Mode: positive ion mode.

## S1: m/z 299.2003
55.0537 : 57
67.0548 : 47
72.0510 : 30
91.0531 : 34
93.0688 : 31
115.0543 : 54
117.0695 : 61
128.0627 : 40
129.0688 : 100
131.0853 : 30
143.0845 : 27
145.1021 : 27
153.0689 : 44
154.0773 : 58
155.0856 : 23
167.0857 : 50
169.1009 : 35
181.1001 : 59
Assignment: The ion is C20H27O2+. RT = 8.5 min.
Peak formulas, by exact mass: 169.1009 C13H13+ loss of C7H14O2; 167.0857 C13H11+ loss of C7H16O2; 155.0856 C12H11+ loss of C8H16O2; 154.0773 C12H10+•; 153.0689 C12H9+ loss of C8H18O2; 145.1021 C11H13+ loss of C9H14O2; 143.0845 C11H11+ loss of C9H16O2; 131.0853 C10H11+ loss of C10H16O2; 128.0627 C10H8+•; 117.0695 C9H9+ loss of C11H18O2; 115.0543 C9H7+ loss of C11H20O2; 67.0548 C5H7+; 55.0537 C4H7+

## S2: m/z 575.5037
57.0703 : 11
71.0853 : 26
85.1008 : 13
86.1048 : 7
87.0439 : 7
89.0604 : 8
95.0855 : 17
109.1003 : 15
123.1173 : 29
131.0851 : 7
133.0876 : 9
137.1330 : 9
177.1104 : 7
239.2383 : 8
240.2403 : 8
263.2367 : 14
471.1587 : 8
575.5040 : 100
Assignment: Likely formula C37H68O5 ([M+H-H2O]+, ion C37H67O4+). Class: Glycerolipids. RT = 8.5 min.
Peak formulas, by exact mass: 575.5040 C37H67O4+ (precursor); 263.2367 C18H31O+; 137.1330 C10H17+; 131.0851 C10H11+; 123.1173 C9H15+; 109.1003 C8H13+; 95.0855 C7H11+; 87.0439 C4H7O2+; 85.1008 C6H13+; 71.0853 C5H11+; 57.0703 C4H9+

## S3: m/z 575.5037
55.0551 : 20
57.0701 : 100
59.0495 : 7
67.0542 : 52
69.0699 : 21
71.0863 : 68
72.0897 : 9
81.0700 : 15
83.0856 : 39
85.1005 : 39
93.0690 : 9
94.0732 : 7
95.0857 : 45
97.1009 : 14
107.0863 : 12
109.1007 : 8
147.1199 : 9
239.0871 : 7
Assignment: Likely formula C37H68O5 ([M+H-H2O]+, ion C37H67O4+). Class: Glycerolipids. RT = 8.5 min.
Peak formulas, by exact mass: 109.1007 C8H13+; 107.0863 C8H11+; 97.1009 C7H13+; 95.0857 C7H11+; 93.0690 C7H9+; 85.1005 C6H13+; 83.0856 C6H11+; 81.0700 C6H9+; 71.0863 C5H11+; 69.0699 C5H9+; 67.0542 C5H7+; 59.0495 C3H7O+; 57.0701 C4H9+; 55.0551 C4H7+

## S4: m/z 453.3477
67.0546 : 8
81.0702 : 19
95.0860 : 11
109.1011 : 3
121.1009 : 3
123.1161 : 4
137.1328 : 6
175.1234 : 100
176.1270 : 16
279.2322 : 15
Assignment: Best ion formula, uncertain: C29H45N2O2+. RT = 8.5 min.
Peak formulas, by exact mass: 279.2322 C18H31O2+ loss of C11H14N2; 175.1234 C11H15N2+; 137.1328 C10H17+; 123.1161 C9H15+; 95.0860 C7H11+; 81.0702 C6H9+; 67.0546 C5H7+

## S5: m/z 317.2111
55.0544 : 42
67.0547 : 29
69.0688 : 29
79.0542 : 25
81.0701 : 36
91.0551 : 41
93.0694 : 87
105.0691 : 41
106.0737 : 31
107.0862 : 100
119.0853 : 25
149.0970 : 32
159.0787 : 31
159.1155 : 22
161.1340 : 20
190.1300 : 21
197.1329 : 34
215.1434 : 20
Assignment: Likely formula C20H28O3 ([M+H]+, ion C20H29O3+). RT = 8.5 min.
Peak formulas, by exact mass: 215.1434 C15H19O+ loss of C5H10O2; 197.1329 C15H17+ loss of C5H12O3; 149.0970 C10H13O+ loss of C10H16O2; 119.0853 C9H11+ loss of C11H18O3; 107.0862 C8H11+; 105.0691 C8H9+; 93.0694 C7H9+; 91.0551 C7H7+; 81.0701 C6H9+; 79.0542 C6H7+; 67.0547 C5H7+; 55.0544 C4H7+

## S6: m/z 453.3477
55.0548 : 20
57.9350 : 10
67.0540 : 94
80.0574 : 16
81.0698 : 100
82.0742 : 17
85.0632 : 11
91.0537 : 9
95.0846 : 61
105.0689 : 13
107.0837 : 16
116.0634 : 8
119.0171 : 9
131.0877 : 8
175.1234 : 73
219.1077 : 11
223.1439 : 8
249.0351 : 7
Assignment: Best ion formula, uncertain: C29H45N2O2+. This scan alone may not settle the call. RT = 8.5 min.
Peak formulas, by exact mass: 223.1439 C12H19N2O2+; 175.1234 C11H15N2+; 105.0689 C8H9+; 95.0846 C7H11+; 91.0537 C7H7+; 81.0698 C6H9+; 67.0540 C5H7+; 55.0548 C4H7+

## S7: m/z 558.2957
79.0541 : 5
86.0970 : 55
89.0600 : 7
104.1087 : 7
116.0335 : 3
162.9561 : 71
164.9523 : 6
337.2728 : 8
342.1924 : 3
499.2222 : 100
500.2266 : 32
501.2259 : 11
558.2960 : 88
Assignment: Likely formula C26H50NO7P ([M+K]+, ion C26H50KNO7P+). RT = 8.5 min.
Peak formulas, by exact mass: 558.2960 C26H50KNO7P+ (precursor); 499.2222 C23H41KO7P+ loss of C3H9N; 337.2728 C21H37O3+; 162.9561 C2H5KO4P+; 86.0970 C5H12N+; 79.0541 C6H7+

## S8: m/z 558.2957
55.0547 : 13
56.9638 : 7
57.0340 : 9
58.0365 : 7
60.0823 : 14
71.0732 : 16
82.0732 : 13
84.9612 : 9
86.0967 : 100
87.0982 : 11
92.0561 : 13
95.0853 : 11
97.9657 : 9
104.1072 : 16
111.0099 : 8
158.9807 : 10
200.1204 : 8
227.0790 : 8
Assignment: Best ion formula, uncertain: C26H50KNO7P+. This scan alone may not settle the call. RT = 8.5 min.
Peak formulas, by exact mass: 104.1072 C5H14NO+; 95.0853 C7H11+; 86.0967 C5H12N+; 57.0340 C3H5O+; 55.0547 C4H7+

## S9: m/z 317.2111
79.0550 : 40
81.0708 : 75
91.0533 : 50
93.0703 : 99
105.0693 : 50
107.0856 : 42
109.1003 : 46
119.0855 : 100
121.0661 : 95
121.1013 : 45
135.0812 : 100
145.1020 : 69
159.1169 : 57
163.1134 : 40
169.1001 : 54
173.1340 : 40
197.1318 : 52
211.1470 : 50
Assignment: Likely formula C20H28O3 ([M+H]+, ion C20H29O3+). RT = 8.6 min.
Candidates for C20H28O3 [M+H]+, with the chance of each: C=CC1(C)CC2CCC3C(C)(C(=O)O)CCCC3(C)C2=CC1=O, p=15%; something else, p=85%
Peak formulas, by exact mass: 197.1318 C15H17+ loss of C5H12O3; 159.1169 C12H15+ loss of C8H14O3; 145.1020 C11H13+ loss of C9H16O3; 135.0812 C9H11O+ loss of C11H18O2; 121.1013 C9H13+ loss of C11H16O3; 119.0855 C9H11+ loss of C11H18O3; 109.1003 C8H13+; 107.0856 C8H11+; 105.0693 C8H9+; 93.0703 C7H9+; 91.0533 C7H7+; 81.0708 C6H9+; 79.0550 C6H7+

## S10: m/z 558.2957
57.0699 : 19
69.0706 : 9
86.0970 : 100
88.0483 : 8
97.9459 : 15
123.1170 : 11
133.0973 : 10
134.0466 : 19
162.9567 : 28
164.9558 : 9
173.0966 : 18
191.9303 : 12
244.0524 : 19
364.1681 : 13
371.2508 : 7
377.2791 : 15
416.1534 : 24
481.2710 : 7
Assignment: Best ion formula, uncertain: C26H50KNO7P+. This scan alone may not settle the call. RT = 8.6 min.
Peak formulas, by exact mass: 173.0966 C12H13O+; 123.1170 C9H15+; 86.0970 C5H12N+; 69.0706 C5H9+; 57.0699 C4H9+

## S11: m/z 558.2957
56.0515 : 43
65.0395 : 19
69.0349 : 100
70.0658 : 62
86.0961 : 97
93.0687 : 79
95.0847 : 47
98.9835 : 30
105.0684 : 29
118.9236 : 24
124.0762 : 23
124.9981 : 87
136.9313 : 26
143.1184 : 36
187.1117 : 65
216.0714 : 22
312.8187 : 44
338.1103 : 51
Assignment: Best ion formula, uncertain: C26H50KNO7P+. This scan alone may not settle the call. RT = 8.6 min

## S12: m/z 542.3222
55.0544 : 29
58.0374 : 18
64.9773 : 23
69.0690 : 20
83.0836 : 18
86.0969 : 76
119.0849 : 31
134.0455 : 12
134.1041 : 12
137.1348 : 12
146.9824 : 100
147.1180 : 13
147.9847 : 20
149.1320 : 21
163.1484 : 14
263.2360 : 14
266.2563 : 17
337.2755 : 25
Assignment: Tentatively the lipid LPC 18:2 (C26H50NO7P, [M+Na]+). RT = 8.6 min.
Peak formulas, by exact mass: 337.2755 C24H35N+•; 263.2360 C18H31O+; 163.1484 C12H19+; 149.1320 C11H17+; 146.9824 C2H5NaO4P+; 134.0455 C4H8NO4+; 119.0849 C9H11+; 86.0969 C5H12N+; 69.0690 C5H9+; 55.0544 C4H7+

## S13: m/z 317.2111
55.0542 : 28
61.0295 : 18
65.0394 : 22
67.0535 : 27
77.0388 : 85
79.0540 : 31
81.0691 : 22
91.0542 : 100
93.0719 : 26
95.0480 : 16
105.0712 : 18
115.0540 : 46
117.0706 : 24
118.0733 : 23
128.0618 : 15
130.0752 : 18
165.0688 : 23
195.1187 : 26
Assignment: Likely formula C20H28O3 ([M+H]+, ion C20H29O3+). RT = 8.6 min.
Peak formulas, by exact mass: 128.0618 C10H8+•; 117.0706 C9H9+; 115.0540 C9H7+; 91.0542 C7H7+; 81.0691 C6H9+; 79.0540 C6H7+; 77.0388 C6H5+; 67.0535 C5H7+; 65.0394 C5H5+; 55.0542 C4H7+

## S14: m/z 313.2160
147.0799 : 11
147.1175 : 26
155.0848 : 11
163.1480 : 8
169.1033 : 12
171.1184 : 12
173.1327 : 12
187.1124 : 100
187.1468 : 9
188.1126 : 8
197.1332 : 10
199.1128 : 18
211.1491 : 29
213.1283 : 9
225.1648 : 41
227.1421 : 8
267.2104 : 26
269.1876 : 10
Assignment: Likely formula C21H28O2 ([M+H]+, ion C21H29O2+). Class: Prenol lipids. RT = 8.6 min.
Peak formulas, by exact mass: 267.2104 C20H27+ loss of CH2O2; 227.1421 C16H19O+ loss of C5H10O; 213.1283 C15H17O+ loss of C6H12O; 197.1332 C15H17+ loss of C6H12O2; 187.1124 C13H15O+ loss of C8H14O; 173.1327 C13H17+ loss of C8H12O2; 163.1480 C12H19+ loss of C9H10O2; 155.0848 C12H11+ loss of C9H18O2; 147.1175 C11H15+ loss of C10H14O2; 147.0799 C10H11O+ loss of C11H18O

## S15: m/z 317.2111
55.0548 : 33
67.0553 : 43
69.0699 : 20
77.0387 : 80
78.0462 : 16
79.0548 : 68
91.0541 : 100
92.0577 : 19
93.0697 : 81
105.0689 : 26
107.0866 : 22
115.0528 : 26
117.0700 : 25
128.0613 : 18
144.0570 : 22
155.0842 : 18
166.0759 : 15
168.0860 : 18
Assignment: Likely formula C20H28O3 ([M+H]+, ion C20H29O3+). RT = 8.6 min.
Peak formulas, by exact mass: 144.0570 C10H8O+•; 128.0613 C10H8+•; 117.0700 C9H9+; 93.0697 C7H9+; 91.0541 C7H7+; 79.0548 C6H7+; 78.0462 C6H6+•; 77.0387 C6H5+; 69.0699 C5H9+; 55.0548 C4H7+

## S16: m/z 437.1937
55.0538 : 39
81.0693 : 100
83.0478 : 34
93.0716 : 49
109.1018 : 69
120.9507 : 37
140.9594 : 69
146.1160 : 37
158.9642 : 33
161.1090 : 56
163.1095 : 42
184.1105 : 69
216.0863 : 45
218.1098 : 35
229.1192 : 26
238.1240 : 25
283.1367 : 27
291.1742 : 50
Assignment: Best ion formula, uncertain: C24H30NaO6+. RT = 8.6 min

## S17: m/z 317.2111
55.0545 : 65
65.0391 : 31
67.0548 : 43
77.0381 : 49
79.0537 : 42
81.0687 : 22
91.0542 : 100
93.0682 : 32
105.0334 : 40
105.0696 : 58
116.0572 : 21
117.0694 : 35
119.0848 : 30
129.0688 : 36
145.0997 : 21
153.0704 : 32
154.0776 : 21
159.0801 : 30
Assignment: Likely formula C20H28O3 ([M+H]+, ion C20H29O3+). RT = 8.7 min.
Peak formulas, by exact mass: 159.0801 C11H11O+ loss of C9H18O2; 154.0776 C12H10+•; 153.0704 C12H9+ loss of C8H20O3; 119.0848 C9H11+ loss of C11H18O3; 117.0694 C9H9+; 105.0696 C8H9+; 105.0334 C7H5O+; 91.0542 C7H7+; 79.0537 C6H7+; 77.0381 C6H5+; 67.0548 C5H7+; 65.0391 C5H5+; 55.0545 C4H7+

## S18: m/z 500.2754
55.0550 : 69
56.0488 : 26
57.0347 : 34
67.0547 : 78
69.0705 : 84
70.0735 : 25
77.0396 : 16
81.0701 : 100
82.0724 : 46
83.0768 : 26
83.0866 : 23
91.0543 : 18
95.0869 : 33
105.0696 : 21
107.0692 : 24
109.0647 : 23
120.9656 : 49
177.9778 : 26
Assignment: Lipid LPE 18:2 (C23H44NO7P, [M+Na]+); chains and positions are not fixed. This scan alone may not settle the call. RT = 8.7 min.
Peak formulas, by exact mass: 109.0647 C7H9O+; 105.0696 C8H9+; 91.0543 C7H7+; 81.0701 C6H9+; 69.0705 C5H9+; 67.0547 C5H7+; 56.0488 C3H6N+; 55.0550 C4H7+

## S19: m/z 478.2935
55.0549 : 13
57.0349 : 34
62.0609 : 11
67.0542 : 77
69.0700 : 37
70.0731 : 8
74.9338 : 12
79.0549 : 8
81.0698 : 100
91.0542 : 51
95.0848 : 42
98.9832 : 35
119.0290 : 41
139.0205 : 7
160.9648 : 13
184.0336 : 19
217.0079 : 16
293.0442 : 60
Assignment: Tentatively the lipid LPE 18:2 (C23H44NO7P, [M+H]+). This scan alone may not settle the call. RT = 8.7 min.
Peak formulas, by exact mass: 98.9832 H4O4P+; 95.0848 C7H11+; 91.0542 C7H7+; 81.0698 C6H9+; 79.0549 C6H7+; 69.0700 C5H9+; 67.0542 C5H7+; 62.0609 C2H8NO+; 55.0549 C4H7+

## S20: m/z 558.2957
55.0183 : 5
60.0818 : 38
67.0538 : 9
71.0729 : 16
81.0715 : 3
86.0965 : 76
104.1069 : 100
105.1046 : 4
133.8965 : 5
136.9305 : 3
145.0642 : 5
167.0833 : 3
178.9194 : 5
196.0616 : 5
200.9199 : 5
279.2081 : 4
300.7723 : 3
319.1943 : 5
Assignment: Tentatively the lipid LPC 18:2 (C26H50NO7P, [M+K]+). RT = 8.7 min.
Peak formulas, by exact mass: 145.0642 C10H9O+; 104.1069 C5H14NO+; 86.0965 C5H12N+; 67.0538 C5H7+; 55.0183 C3H3O+

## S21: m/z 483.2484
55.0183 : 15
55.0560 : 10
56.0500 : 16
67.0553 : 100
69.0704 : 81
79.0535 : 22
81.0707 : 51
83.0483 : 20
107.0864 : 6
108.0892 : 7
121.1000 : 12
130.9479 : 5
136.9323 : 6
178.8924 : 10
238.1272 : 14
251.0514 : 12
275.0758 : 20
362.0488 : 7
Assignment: The ion is C23H41NaO7P+. This ion alone may not settle the call. RT = 8.8 min

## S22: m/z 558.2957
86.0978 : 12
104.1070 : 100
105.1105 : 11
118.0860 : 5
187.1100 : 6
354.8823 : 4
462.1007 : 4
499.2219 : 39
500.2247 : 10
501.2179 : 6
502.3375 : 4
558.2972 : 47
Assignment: Mass differences fit C3H9N to 499.2219. Low-mass fragments fit 118.0860 C5H12NO2+, 104.1070 C5H14NO+. Often a marker: 104.1070 (choline); isomers are possible. Formula: undetermined. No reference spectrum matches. RT = 8.8 min

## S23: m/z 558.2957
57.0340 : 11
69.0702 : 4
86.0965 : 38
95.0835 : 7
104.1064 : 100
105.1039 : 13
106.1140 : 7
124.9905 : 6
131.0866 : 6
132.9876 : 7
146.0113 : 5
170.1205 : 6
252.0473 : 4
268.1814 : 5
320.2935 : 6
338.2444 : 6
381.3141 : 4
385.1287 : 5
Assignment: Low-mass fragments fit 104.1064 C5H14NO+, 86.0965 C5H12N+, 57.0340 C3H5O+. Often a marker: 104.1064 (choline), 86.0965 (leucine or isoleucine immonium); isomers are possible. Formula: undetermined. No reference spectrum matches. RT = 8.8 min

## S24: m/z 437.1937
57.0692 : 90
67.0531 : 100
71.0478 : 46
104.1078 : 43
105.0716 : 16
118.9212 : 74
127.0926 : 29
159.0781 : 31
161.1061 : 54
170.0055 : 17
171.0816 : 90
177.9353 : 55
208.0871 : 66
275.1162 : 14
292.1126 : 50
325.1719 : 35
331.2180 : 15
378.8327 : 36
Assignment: Best ion formula, uncertain: C24H30NaO6+. This scan alone may not settle the call. Some main peaks are unassigned, so the spectrum may be mixed. RT = 8.8 min

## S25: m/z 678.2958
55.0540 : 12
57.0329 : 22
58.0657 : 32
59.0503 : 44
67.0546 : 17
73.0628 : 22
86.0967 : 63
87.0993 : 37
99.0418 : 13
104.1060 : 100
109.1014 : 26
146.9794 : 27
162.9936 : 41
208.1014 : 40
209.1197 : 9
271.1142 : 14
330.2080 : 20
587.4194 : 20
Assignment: Low-mass fragments fit 109.1014 C8H13+, 86.0967 C5H12N+, 67.0546 C5H7+, 55.0540 C4H7+. Often a marker: 86.0967 (leucine or isoleucine immonium); isomers are possible. Formula: undetermined. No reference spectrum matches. RT = 8.8 min

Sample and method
Sample origin: Tolypocladium inflatum
Mass spectrometer: 6545 Q-TOF LC/MS
Preparation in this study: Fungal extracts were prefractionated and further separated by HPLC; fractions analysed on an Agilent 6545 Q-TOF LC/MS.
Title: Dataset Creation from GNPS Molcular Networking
